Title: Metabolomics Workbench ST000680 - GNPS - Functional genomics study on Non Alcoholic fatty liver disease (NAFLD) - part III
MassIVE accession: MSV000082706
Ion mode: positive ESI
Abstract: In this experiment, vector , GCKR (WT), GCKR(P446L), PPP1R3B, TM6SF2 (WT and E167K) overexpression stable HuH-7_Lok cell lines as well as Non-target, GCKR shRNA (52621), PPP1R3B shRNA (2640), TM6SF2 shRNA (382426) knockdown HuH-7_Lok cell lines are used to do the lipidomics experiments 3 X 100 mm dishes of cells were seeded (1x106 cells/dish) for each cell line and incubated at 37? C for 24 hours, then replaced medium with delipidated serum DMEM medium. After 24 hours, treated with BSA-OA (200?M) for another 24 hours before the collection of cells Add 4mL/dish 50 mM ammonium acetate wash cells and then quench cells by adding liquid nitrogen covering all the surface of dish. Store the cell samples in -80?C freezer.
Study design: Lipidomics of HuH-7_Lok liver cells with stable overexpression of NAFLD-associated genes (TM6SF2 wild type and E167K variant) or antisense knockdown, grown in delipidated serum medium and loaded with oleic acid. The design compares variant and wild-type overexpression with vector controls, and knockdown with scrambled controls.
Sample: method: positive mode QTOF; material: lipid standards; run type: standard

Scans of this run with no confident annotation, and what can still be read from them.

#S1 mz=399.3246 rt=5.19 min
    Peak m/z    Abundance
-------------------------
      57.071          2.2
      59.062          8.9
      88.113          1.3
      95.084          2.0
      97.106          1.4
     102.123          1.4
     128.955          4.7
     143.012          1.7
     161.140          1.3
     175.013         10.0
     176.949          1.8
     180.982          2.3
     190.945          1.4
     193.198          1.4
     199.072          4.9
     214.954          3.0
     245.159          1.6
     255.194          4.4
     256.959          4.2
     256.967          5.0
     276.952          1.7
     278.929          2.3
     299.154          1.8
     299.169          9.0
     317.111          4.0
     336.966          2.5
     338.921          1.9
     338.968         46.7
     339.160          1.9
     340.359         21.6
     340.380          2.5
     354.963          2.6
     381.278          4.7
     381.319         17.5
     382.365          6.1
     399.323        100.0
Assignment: Ion formula probably C27H43O2+. This spectrum alone may not be enough to confirm it.

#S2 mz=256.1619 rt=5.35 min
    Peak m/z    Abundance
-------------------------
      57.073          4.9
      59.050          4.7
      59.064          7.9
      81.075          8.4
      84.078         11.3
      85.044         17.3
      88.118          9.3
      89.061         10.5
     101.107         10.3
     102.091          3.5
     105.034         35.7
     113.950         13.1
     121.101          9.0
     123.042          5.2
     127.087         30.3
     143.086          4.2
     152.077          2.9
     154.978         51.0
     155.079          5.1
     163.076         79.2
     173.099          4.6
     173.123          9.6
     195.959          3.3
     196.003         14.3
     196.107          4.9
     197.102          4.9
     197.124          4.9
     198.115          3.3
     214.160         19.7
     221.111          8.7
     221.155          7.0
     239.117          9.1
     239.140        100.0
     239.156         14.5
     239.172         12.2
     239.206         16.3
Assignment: By mass alone: 101.107 C5H13N2+. Formula: undetermined. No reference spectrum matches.

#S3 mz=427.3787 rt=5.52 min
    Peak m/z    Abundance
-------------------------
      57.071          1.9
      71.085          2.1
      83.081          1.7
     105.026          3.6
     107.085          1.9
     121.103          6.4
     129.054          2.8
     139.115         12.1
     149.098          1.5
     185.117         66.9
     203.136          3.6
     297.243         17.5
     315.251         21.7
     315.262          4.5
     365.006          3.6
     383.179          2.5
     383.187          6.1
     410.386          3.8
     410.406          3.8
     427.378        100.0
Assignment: Likely formula C26H50O4 ([M+H]+, ion C26H51O4+). Likely class: Fatty Acyls. This scan alone may not settle the call. Confidence 0.91.
Possible structures for C26H50O4 [M+H]+ (probability): bis (2ethylhexyl) sebacate, CCCCC(CC)COC(=O)CCCCCCCCC(=O)OCC(CC)CCCC 0.13; Dioctyl sebacate, CCCCCCCCOC(=O)CCCCCCCCC(=O)OCCCCCCCC 0.07; not listed 0.80

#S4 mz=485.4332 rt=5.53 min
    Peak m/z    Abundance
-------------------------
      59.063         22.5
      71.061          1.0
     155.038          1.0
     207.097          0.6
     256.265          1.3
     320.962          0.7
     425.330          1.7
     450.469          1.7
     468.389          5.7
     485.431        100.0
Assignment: Ion formula probably C28H57N2O4+. Another ion of the same compound would help confirm this.

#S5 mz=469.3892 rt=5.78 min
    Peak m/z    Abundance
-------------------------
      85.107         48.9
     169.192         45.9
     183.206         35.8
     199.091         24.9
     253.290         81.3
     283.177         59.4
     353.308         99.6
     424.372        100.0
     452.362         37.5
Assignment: The ion is C28H53O5+. Another ion of the same compound would help confirm this.

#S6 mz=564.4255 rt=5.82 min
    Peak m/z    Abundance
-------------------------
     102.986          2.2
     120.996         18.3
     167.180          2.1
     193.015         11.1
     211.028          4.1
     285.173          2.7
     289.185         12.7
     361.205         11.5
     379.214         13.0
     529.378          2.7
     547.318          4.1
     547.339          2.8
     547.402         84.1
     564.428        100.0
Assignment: Neutral losses: NH3 to 547.402. Fragment formulas: 547.402 C30H59O6S+, 379.214 C18H35O6S+, 211.028 C6H11O6S+, 120.996 C3H5O3S+. Tentatively Propanoic acid, 3,3'-sulfonylbis-, didodecyl ester, CCCCCCCCCCCCOC(=O)CCS(=O)(=O)CCC(=O)OCCCCCCCCCCCC or a related isomer (C30H58O6S, [M+NH4]+). Confidence 0.61.
Possible structures for C30H58O6S [M+NH4]+ (probability): Propanoic acid, 3,3'-sulfonylbis-, didodecyl ester, CCCCCCCCCCCCOC(=O)CCS(=O)(=O)CCC(=O)OCCCCCCCCCCCC 0.61; not listed 0.39

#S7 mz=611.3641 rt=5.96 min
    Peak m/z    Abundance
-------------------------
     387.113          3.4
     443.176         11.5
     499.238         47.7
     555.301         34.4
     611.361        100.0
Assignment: Neutral losses: C4H8 to 555.301. Peaks explained: 555.301 C36H44O3P+, 499.238 C32H36O3P+, 443.176 C28H28O3P+. Ion formula probably C40H52O3P+. Likely class: Benzene and substituted derivatives. Confidence 0.66.
Possible structures for C40H51O3P [M+H]+ (probability): CC(C)(C)c1ccc(OP(Oc2ccc(-c3ccccc3)cc2)Oc2ccc(C(C)(C)C)cc2C(C)(C)C)c(C(C)(C)C)c1 (in silico) 0.10; not listed 0.90

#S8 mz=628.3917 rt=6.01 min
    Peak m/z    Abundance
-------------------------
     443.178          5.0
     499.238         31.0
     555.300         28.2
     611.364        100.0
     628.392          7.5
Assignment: Neutral losses: NH3 to 611.364. Tentative formulas, best first: C29H58NO13+ (score 0.33, explains 100%); C47H50N+ (score 0.09, explains 100%). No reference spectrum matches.

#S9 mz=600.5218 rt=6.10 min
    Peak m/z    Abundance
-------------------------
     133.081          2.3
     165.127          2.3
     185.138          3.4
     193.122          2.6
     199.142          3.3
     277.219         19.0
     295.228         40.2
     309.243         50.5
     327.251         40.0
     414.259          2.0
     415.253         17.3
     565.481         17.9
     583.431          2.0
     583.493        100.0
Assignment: Neutral losses: NH3 to 583.493. Tentative formulas, best first: C35H70NO6+ (score 0.55, explains 68%). The first would be C35H66O6 as [M+NH4]+. Assuming C35H70NO6+: fragments: 583.493 C35H67O6+, 327.251 C19H35O4+, 309.243 C19H33O3+, 295.228 C18H31O3+. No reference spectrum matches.

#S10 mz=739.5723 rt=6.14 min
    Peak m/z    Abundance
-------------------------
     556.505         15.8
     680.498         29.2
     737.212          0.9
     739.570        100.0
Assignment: Neutral losses: C3H9N to 680.498. Likely formula C40H81N2O6P ([M+Na]+, ion C40H81N2NaO6P+). Likely class: Sphingolipids. Confidence 0.89.

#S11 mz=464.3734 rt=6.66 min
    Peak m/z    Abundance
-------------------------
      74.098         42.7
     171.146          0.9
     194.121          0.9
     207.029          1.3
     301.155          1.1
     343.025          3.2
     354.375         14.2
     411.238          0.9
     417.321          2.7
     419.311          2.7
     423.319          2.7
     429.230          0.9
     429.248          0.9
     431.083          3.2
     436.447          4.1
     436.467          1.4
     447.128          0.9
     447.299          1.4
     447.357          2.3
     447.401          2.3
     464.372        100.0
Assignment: Ion formula probably C28H50NO4+. Likely class: Steroids and steroid derivatives. This scan alone may not settle the call. Confidence 0.74.

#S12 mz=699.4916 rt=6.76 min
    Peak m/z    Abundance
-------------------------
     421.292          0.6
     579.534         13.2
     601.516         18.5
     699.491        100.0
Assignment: Neutral losses: H3PO4 to 601.516. Fragments: 601.516 C37H70NaO4+, 579.534 C35H72NaO4+. Ion formula probably C37H73NaO8P+. Confidence 0.50.

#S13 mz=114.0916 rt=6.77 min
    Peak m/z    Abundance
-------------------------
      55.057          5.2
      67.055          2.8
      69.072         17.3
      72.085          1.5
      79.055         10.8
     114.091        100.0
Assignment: Neutral losses: H2O + NH3 to 79.055. By mass alone: 67.055 C5H7+. Formula: undetermined. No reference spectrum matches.

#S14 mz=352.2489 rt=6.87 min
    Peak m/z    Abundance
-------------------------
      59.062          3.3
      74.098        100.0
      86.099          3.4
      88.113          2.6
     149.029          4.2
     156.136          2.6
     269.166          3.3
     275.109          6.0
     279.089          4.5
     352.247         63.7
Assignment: The ion is C20H34NO4+. This scan alone may not settle the call. Confidence 0.95.

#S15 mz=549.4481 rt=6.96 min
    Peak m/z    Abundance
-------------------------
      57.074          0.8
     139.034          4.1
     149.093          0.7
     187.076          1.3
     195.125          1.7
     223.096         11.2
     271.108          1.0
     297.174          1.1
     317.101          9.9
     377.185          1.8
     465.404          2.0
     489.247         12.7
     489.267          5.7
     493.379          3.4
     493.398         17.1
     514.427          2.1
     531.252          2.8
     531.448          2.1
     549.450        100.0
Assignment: The ion is C32H62NaO5+. Another ion of the same compound would help confirm this.

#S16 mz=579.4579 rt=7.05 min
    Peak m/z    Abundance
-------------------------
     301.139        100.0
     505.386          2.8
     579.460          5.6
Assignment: Tentative formulas, best first: C33H64NaO6+ (score 0.10, explains 94%). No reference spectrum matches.
